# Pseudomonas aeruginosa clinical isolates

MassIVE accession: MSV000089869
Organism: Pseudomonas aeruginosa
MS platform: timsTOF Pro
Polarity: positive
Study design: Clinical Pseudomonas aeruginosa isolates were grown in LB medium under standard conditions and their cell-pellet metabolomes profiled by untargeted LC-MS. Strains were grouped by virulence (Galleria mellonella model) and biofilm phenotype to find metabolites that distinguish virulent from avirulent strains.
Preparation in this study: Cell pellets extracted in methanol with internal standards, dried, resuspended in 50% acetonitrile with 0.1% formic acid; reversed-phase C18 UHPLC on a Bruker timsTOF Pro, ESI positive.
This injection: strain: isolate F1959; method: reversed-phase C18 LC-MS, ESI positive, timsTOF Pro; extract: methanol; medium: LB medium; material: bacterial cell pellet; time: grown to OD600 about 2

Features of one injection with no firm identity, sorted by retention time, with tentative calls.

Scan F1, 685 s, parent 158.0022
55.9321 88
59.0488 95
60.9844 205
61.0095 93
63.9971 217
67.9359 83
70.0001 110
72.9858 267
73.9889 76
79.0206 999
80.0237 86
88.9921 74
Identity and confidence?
Reads as inorganic or metal-containing ion. A better scan would help confirm this.

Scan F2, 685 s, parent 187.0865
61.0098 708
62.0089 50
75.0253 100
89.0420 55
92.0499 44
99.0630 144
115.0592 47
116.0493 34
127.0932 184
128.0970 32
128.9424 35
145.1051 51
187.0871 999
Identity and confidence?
Tentative composition C11H11N2O+. Some main peaks are unassigned, so the spectrum may be mixed.

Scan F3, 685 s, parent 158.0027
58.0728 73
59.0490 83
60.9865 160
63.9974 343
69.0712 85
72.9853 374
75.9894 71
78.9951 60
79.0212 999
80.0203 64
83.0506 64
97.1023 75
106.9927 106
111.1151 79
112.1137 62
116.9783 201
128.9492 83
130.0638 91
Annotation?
Reads as inorganic or metal-containing ion. A better scan would help confirm this.

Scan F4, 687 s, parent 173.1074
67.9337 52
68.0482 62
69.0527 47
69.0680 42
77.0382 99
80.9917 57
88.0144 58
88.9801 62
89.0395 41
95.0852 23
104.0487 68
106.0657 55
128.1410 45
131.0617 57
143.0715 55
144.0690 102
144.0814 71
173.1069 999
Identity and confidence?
Ion formula C11H13N2+; adduct and structure open.

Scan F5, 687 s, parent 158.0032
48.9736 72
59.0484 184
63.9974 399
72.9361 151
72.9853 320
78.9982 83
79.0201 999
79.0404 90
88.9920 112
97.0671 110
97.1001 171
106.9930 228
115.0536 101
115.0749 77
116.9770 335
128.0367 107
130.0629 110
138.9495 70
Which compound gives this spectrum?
Reads as inorganic or metal-containing ion. A better scan would help confirm this.

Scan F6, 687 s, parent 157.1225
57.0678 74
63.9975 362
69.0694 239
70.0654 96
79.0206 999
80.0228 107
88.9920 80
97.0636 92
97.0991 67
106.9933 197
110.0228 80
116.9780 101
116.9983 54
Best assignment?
Tentative composition C9H17O2+. Some main peaks are unassigned, so the spectrum may be mixed.

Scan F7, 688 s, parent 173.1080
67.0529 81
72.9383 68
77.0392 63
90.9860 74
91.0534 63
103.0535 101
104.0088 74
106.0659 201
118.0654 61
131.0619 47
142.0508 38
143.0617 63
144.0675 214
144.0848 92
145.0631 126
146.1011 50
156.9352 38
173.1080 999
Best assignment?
Tentative composition C11H13N2+.

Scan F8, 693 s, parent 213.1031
70.0641 165
74.9249 44
83.0206 121
86.0965 60
93.0563 93
119.0822 107
126.1263 52
143.0733 82 C10H9N+•
144.0685 102 C9H8N2+•
144.0815 93 C10H10N+
158.0744 47
158.0996 115
161.9215 91
169.0769 450 C11H9N2+
170.0839 384 C11H10N2+•
198.0779 241 C12H10N2O+•
199.0850 129
213.1033 999 C13H13N2O+ (precursor)
Best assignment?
Likely formula C13H12N2O ([M+H]+, ion C13H13N2O+).
Candidates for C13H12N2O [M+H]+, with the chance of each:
- Harmine, COc1ccc2c(c1)[nH]c1c(C)nccc12 (0.43)
- 6-Methoxyharman, COc1ccc2[nH]c3c(C)nccc3c2c1 (0.06)
- something else (0.51)
